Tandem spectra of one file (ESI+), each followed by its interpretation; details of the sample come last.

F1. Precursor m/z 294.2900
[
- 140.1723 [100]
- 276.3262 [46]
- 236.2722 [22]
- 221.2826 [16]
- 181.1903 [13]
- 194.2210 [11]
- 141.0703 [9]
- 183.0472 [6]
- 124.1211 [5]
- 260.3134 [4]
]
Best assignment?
Ion formula C18H36N3+; adduct and structure open. This scan alone may not settle the call. Some main peaks are unassigned, so the spectrum may be mixed. tR 4820 s.

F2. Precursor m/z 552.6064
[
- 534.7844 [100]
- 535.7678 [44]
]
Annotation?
Ion formula probably C37H78NO+. This scan alone may not settle the call. tR 4822 s.

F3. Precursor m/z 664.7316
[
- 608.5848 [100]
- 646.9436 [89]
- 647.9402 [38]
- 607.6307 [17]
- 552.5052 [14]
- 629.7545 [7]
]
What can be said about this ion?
Likely inorganic or metal-containing ion. This scan alone may not settle the call. (p = 0.77). tR 4823 s.

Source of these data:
Sample origin: Homo sapiens
MS platform: LTQ Orbitrap Velos
Time: 12 h
Method: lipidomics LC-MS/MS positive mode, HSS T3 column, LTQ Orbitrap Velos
Treatment: mock infection
Material: primary human airway epithelial cells
Dataset: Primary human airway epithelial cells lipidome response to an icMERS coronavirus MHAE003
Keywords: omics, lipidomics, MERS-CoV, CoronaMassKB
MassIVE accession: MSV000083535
